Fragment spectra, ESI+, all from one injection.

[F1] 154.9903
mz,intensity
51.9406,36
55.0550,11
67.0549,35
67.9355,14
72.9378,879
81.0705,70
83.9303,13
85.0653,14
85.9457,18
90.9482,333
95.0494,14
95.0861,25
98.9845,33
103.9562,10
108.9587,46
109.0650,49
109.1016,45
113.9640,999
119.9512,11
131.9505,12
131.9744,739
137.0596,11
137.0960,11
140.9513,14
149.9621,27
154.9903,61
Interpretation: Likely inorganic or metal-containing ion. Retention 5.7 min.

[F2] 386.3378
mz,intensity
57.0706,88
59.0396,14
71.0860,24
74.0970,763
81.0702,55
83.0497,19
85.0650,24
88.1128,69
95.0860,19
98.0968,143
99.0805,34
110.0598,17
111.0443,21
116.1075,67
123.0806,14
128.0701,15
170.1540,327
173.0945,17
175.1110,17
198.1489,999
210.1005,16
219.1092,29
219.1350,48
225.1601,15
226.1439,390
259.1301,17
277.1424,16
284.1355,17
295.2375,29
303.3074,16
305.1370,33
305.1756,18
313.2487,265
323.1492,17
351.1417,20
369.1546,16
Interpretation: Tentative formulas, best first: C21H44N3O3+, score 0.56. Under C21H44N3O3+: assigned ions: 313.2487 C17H33N2O3+, 198.1489 C11H20NO2+, 170.1540 C10H20NO+, 116.1075 C6H14NO+, 98.0968 C6H12N+, 88.1128 C5H14N+, 81.0702 C6H9+, 74.0970 C4H12N+, 57.0706 C4H9+. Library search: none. Retention 5.7 min.

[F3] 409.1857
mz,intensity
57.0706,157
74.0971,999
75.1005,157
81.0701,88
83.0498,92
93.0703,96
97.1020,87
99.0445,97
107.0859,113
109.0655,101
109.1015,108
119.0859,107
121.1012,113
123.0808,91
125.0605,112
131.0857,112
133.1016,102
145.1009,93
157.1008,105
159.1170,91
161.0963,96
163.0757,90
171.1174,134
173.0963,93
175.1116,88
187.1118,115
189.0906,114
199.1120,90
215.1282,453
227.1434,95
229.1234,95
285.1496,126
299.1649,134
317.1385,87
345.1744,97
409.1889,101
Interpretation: C21H29O8+; most likely C21H28O8 as [M+H]+. No structure assigned. Retention 5.7 min.
Assigned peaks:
- 409.1889 C21H29O8+ (precursor)
- 317.1385 C18H21O5+ loss of C3H8O3
- 299.1649 C19H23O3+
- 285.1496 C18H21O3+
- 229.1234 C15H17O2+
- 227.1434 C16H19O+
- 215.1282 C11H19O4+
- 199.1120 C14H15O+
- 189.0906 C12H13O2+
- 187.1118 C13H15O+
- 175.1116 C12H15O+
- 173.0963 C12H13O+
- 171.1174 C13H15+
- 163.0757 C10H11O2+
- 161.0963 C11H13O+
- 159.1170 C12H15+
- 157.1008 C12H13+
- 145.1009 C11H13+
- 133.1016 C10H13+
- 131.0857 C10H11+
- 125.0605 C7H9O2+
- 123.0808 C8H11O+
- 121.1012 C9H13+
- 119.0859 C9H11+
- 109.1015 C8H13+
- 109.0655 C7H9O+
- 107.0859 C8H11+
- 99.0445 C5H7O2+
- 97.1020 C7H13+
- 93.0703 C7H9+
- 83.0498 C5H7O+
- 81.0701 C6H9+
- 57.0706 C4H9+

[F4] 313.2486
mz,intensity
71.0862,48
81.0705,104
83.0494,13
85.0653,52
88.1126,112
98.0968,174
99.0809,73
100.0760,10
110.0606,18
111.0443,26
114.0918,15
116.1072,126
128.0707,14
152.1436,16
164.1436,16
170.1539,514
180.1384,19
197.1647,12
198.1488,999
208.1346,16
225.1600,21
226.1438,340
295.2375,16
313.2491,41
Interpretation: C17H33N2O3+; most likely C17H32N2O3 as [M+H]+. No structure assigned. Retention 5.7 min.
Assigned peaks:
- 313.2491 C17H33N2O3+ (precursor)
- 226.1438 C12H20NO3+ loss of C5H13N
- 198.1488 C11H20NO2+
- 170.1539 C10H20NO+
- 116.1072 C6H14NO+
- 99.0809 C6H11O+
- 98.0968 C6H12N+
- 88.1126 C5H14N+
- 85.0653 C5H9O+
- 81.0705 C6H9+
- 71.0862 C5H11+
Chance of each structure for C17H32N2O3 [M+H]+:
- CCCCCNC(=O)CCCCC(=O)NCCCCCC=O (in silico), p=0.11
- not listed, p=0.89

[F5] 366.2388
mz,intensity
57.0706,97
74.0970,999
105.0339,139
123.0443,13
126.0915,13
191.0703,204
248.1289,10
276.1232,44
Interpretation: Tentative composition C19H32N3O4+. Another ion of the same compound would help confirm this. Retention 5.6 min.
Assigned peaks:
- 191.0703 C11H11O3+
- 105.0339 C7H5O+
- 74.0970 C4H12N+
- 57.0706 C4H9+

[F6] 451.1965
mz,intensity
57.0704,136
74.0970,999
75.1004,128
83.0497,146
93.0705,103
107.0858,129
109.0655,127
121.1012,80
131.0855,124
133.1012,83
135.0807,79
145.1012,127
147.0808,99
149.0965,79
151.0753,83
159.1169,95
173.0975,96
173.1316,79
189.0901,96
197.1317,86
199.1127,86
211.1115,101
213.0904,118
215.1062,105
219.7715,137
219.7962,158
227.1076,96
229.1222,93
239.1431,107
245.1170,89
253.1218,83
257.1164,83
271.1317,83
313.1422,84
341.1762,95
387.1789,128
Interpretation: Tentative composition C23H31O9+. Retention 5.6 min.

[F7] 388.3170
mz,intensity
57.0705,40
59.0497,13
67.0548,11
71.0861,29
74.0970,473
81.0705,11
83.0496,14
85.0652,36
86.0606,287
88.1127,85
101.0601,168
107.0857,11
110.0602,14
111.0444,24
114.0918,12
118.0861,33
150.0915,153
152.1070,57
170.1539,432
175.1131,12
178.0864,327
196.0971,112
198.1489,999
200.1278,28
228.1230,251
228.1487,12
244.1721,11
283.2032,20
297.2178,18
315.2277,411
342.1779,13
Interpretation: Tentative composition C20H42N3O4+. Another ion of the same compound would help confirm this. Retention 5.6 min.
Assigned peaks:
- 198.1489 C11H20NO2+
- 196.0971 C10H14NO3+
- 178.0864 C10H12NO2+
- 170.1539 C10H20NO+
- 152.1070 C9H14NO+
- 150.0915 C9H12NO+
- 101.0601 C5H9O2+
- 88.1127 C5H14N+
- 86.0606 C4H8NO+
- 74.0970 C4H12N+
- 57.0705 C4H9+

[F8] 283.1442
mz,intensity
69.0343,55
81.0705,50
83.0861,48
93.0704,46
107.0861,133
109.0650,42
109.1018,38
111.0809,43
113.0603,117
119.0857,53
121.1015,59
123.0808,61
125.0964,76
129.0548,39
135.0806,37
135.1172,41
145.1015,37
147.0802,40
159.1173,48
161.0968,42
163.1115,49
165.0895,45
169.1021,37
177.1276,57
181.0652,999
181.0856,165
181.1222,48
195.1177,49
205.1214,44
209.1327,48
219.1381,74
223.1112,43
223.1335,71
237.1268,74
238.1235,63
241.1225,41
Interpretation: Tentative composition C17H19N2O2+. Retention 5.7 min.
Assigned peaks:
- 241.1225 C16H17O2+ loss of CH2N2
- 238.1235 C16H16NO+ loss of CH3NO
- 209.1327 C16H17+ loss of CH2N2O2
- 195.1177 C15H15+ loss of C2H4N2O2
- 181.0652 C13H9O+
- 163.1115 C11H15O+
- 161.0968 C11H13O+
- 159.1173 C12H15+
- 147.0802 C10H11O+
- 135.1172 C10H15+
- 125.0964 C8H13O+
- 123.0808 C8H11O+
- 121.1015 C9H13+
- 119.0857 C9H11+
- 113.0603 C6H9O2+
- 111.0809 C7H11O+
- 109.0650 C7H9O+
- 107.0861 C8H11+
- 93.0704 C7H9+
- 83.0861 C6H11+
- 81.0705 C6H9+
- 69.0343 C4H5O+

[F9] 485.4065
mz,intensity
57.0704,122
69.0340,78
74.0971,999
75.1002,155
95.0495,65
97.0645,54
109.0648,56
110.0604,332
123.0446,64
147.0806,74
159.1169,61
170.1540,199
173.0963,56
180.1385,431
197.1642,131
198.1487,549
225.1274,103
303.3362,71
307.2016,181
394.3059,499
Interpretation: Fragments with one fitting formula: 170.1540 C10H20NO+, 159.1169 C12H15+, 123.0446 C7H7O2+, 110.0604 C6H8NO+, 109.0648 C7H9O+, 95.0495 C6H7O+, 74.0971 C4H12N+, 69.0340 C4H5O+, 57.0704 C4H9+. Formula: undetermined. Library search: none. Retention 5.6 min.

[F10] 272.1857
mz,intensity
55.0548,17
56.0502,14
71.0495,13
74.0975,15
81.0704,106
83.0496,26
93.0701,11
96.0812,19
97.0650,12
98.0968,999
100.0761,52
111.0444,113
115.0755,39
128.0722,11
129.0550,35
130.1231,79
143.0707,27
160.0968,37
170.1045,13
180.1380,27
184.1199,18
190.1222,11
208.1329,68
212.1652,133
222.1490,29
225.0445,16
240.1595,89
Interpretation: C14H26NO4+; most likely C14H25NO4 as [M+H]+. No structure assigned. Retention 5.6 min.
Assigned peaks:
- 240.1595 C13H22NO3+ loss of CH4O
- 212.1652 C12H22NO2+ loss of C2H4O2
- 208.1329 C12H18NO2+ loss of C2H8O2
- 130.1231 C7H16NO+
- 111.0444 C6H7O2+
- 100.0761 C5H10NO+
- 98.0968 C6H12N+
- 81.0704 C6H9+

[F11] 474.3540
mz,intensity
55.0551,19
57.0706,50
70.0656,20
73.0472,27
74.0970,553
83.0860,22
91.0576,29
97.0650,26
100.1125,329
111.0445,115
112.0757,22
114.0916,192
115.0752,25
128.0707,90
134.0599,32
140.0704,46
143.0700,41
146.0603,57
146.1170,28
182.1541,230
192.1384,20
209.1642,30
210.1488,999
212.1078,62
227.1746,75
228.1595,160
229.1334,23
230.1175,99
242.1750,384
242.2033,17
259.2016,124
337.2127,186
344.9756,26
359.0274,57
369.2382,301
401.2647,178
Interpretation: Tentative composition C24H48N3O6+. A better scan would help confirm this. Retention 5.7 min.
Assigned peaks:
- 401.2647 C20H37N2O6+ loss of C4H11N
- 259.2016 C13H27N2O3+
- 242.1750 C13H24NO3+
- 230.1175 C14H16NO2+
- 228.1595 C12H22NO3+
- 212.1078 C14H14NO+
- 210.1488 C12H20NO2+
- 182.1541 C11H20NO+
- 146.0603 C9H8NO+
- 143.0700 C7H11O3+
- 140.0704 C7H10NO2+
- 128.0707 C6H10NO2+
- 114.0916 C6H12NO+
- 111.0445 C6H7O2+
- 100.1125 C6H14N+
- 74.0970 C4H12N+
- 57.0706 C4H9+

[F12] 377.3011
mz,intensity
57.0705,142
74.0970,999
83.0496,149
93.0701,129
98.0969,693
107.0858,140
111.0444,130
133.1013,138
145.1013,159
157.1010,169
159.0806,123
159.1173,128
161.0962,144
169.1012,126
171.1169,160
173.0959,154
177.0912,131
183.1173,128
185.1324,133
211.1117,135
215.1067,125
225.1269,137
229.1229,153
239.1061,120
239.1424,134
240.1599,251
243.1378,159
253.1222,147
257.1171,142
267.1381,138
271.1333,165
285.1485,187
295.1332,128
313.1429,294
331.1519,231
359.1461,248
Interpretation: Fragments with one fitting formula: 171.1169 C13H15+, 169.1012 C13H13+, 161.0962 C11H13O+, 159.1173 C12H15+, 159.0806 C11H11O+, 145.1013 C11H13+, 133.1013 C10H13+, 111.0444 C6H7O2+, 107.0858 C8H11+, 98.0969 C6H12N+, 93.0701 C7H9+, 83.0496 C5H7O+, 74.0970 C4H12N+. Tentative formulas, best first: C19H41N2O5+, score 0.33. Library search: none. Retention 5.6 min.

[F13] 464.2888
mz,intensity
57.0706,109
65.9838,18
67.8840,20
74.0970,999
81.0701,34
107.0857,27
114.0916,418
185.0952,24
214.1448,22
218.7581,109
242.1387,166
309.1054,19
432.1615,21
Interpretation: Fragments with one fitting formula: 114.0916 C6H12NO+, 74.0970 C4H12N+. Formula: undetermined. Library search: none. Retention 5.7 min.

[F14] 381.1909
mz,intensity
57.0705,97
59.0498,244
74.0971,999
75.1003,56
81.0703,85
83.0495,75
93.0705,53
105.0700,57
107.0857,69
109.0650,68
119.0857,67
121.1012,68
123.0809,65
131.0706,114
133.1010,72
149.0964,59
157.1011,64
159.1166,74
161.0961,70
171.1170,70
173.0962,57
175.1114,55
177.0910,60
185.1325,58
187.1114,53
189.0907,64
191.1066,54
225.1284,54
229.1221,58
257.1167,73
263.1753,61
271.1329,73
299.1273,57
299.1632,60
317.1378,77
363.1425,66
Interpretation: C20H29O7+; most likely C20H28O7 as [M+H]+. No structure assigned. Much of the strong signal is not assigned to this ion. Retention 5.6 min.

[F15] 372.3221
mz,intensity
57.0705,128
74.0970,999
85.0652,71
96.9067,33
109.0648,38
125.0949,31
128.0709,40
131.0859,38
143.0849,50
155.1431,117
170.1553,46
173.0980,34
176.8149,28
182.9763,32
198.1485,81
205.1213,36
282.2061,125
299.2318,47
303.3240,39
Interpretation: Tentative formulas, best first: C20H42N3O3+, score 0.58. The first would be C20H41N3O3 as [M+H]+. Under C20H42N3O3+: main product ions: 198.1485 C11H20NO2+, 170.1553 C10H20NO+, 155.1431 C10H19O+, 128.0709 C6H10NO2+, 85.0652 C5H9O+, 74.0970 C4H12N+, 57.0705 C4H9+. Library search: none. Retention 5.6 min.

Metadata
Source given for the study: environmental samples
Instrument: Q Exactive
Preparation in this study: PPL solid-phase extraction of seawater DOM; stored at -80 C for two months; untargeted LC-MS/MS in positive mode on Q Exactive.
Setting: shipboard incubation experiment
Material: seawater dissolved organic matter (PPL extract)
Method: LC-MS/MS positive mode, Q Exactive
Dataset: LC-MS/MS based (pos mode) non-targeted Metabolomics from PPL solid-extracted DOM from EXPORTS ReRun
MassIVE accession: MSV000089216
